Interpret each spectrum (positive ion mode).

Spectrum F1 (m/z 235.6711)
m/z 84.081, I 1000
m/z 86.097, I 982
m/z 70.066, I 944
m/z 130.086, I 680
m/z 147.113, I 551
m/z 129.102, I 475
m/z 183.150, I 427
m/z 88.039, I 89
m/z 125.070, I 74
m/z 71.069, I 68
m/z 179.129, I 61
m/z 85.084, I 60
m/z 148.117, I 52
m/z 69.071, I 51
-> Not annotated. Elutes at 2.3 min.

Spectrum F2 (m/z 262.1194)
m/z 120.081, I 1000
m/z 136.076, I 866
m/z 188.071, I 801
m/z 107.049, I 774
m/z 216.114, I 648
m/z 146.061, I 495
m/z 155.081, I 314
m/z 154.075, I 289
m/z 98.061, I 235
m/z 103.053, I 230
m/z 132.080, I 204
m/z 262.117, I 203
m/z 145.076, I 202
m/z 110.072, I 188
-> [M+H]+ of C13H15N3O3; a weak lead is Glycyl-tryptophan, NCC(=O)NC(Cc1c[nH]c2ccccc12)C(=O)O or something close to it. Likely class: Carboxylic acids and derivatives. Elutes at 2.3 min.
Chance of each structure for C13H15N3O3 [M+H]+: Glycyl-tryptophan, NCC(=O)NC(Cc1c[nH]c2ccccc12)C(=O)O: 70% | something else: 30%
Annotated peaks: 262.117 = C13H16N3O3+ (precursor) | 216.114 = C12H14N3O+ loss of CH2O2 | 188.071 = C11H10NO2+ loss of C2H6N2O | 155.081 = C7H11N2O2+ | 146.061 = C9H8NO+ | 145.076 = C9H9N2+ | 136.076 = C8H10NO+ | 132.080 = C9H10N+ | 120.081 = C8H10N+ | 107.049 = C7H7O+ | 103.053 = C8H7+ | 98.061 = C5H8NO+

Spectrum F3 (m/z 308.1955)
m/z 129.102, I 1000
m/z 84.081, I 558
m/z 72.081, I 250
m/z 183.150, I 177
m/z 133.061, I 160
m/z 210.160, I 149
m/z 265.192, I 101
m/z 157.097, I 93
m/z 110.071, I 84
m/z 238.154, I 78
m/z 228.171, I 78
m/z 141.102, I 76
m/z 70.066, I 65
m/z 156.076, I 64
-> Neutral losses: HNCO to 265.192. Small ions: 84.081 C5H10N+, 72.081 C4H10N+, 70.066 C4H8N+. Formula candidates: C16H26N3O3+, score 0.44. Elutes at 2.3 min.

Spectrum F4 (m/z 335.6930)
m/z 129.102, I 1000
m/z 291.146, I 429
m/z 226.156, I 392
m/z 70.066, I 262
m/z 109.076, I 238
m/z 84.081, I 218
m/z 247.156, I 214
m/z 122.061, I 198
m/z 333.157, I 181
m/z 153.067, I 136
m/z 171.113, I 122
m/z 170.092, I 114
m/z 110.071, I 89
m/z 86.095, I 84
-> Small ions: 109.076 C6H9N2+, 86.095 C5H12N+, 84.081 C5H10N+, 70.066 C4H8N+. Elutes at 2.3 min.

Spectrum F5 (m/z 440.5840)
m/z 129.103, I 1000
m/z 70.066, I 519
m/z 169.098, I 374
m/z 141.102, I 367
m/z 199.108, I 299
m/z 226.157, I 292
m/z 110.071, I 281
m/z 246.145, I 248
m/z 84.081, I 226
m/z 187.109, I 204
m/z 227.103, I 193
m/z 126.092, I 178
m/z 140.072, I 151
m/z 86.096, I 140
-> Small ions: 140.072 C7H10NO2+, 86.096 C5H12N+, 84.081 C5H10N+, 70.066 C4H8N+. Elutes at 2.3 min.

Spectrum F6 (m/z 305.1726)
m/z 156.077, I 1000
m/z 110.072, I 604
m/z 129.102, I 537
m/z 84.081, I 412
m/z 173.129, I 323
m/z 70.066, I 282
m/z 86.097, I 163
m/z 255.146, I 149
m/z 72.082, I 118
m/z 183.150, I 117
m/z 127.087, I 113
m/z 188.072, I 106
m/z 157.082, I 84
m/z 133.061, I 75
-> Small ions: 86.097 C5H12N+, 84.081 C5H10N+, 72.082 C4H10N+, 70.066 C4H8N+. Elutes at 2.3 min.

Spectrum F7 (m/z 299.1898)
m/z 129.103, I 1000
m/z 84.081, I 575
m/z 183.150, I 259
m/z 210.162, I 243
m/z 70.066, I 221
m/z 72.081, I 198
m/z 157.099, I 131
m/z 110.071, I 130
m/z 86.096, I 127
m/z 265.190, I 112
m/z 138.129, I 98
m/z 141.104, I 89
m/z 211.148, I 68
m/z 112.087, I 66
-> Small ions: 86.096 C5H12N+, 84.081 C5H10N+, 72.081 C4H10N+, 70.066 C4H8N+. Elutes at 2.3 min.

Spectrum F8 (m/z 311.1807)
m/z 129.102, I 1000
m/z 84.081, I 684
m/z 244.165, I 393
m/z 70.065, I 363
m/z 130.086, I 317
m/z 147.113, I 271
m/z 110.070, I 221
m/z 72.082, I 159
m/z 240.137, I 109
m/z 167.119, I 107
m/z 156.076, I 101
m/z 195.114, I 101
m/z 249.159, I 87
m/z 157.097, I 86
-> Small ions: 84.081 C5H10N+, 72.082 C4H10N+, 70.065 C4H8N+. Elutes at 2.4 min.

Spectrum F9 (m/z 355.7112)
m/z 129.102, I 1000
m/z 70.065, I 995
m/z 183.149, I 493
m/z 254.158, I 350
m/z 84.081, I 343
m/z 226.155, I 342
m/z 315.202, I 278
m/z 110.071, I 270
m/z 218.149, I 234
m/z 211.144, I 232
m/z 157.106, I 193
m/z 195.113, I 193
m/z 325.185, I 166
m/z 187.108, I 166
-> Small ions: 84.081 C5H10N+, 70.065 C4H8N+. Elutes at 2.4 min.

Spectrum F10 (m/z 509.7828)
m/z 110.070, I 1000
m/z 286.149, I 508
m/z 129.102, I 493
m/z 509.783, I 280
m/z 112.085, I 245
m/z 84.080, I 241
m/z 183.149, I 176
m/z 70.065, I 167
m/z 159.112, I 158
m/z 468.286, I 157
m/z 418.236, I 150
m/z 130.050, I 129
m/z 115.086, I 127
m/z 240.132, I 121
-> Small ions: 115.086 C5H11N2O+, 84.080 C5H10N+, 70.065 C4H8N+. Elutes at 2.4 min.

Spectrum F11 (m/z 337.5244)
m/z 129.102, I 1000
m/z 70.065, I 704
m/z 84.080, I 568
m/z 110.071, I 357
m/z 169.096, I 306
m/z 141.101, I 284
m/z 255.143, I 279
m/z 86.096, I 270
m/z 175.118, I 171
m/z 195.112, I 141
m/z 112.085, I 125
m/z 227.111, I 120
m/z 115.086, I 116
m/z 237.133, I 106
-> Small ions: 115.086 C5H11N2O+, 86.096 C5H12N+, 84.080 C5H10N+, 70.065 C4H8N+. Elutes at 2.4 min.

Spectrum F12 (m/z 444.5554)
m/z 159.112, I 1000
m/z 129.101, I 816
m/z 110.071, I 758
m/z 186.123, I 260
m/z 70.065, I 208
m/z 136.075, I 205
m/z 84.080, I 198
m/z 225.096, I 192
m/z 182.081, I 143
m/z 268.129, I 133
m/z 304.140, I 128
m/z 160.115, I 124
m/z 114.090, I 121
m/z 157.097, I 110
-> Small ions: 84.080 C5H10N+, 70.065 C4H8N+. Elutes at 2.4 min.

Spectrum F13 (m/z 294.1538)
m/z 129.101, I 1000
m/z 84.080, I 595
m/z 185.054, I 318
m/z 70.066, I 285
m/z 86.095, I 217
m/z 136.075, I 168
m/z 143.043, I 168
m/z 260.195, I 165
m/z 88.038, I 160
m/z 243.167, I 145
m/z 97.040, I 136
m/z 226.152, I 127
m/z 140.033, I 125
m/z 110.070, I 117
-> Small ions: 97.040 C4H5N2O+, 88.038 C3H6NO2+, 86.095 C5H12N+, 84.080 C5H10N+, 70.066 C4H8N+. Formula candidates: C13H20N5O3+, score 0.15. Elutes at 2.4 min.

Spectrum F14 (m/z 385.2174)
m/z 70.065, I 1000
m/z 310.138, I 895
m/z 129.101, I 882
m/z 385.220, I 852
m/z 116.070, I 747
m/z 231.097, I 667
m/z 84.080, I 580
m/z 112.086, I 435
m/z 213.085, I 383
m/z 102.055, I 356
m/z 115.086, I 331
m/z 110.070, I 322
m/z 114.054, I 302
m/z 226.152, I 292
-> Small ions: 116.070 C5H10NO2+, 115.086 C5H11N2O+, 102.055 C4H8NO2+, 84.080 C5H10N+, 70.065 C4H8N+. Elutes at 2.4 min.

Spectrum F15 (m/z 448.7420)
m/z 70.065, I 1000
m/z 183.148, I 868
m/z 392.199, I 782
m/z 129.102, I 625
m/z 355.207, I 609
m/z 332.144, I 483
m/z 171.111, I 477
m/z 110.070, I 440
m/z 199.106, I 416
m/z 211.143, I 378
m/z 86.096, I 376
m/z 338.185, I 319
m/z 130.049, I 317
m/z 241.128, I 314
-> Small ions: 86.096 C5H12N+, 70.065 C4H8N+. Elutes at 2.4 min.

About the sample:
Source given for the study: food metagenome
Mass spectrometer: maXis
Preparation in this study: Foods extracted in ethanol; C18 reversed-phase UHPLC on a Bruker maXis Impact, positive polarity LC-MS/MS.
Dose: 1x dilution
Method: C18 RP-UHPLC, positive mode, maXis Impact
Material: food
Extract: ethanol
Title: FOOD Project - Plate 1
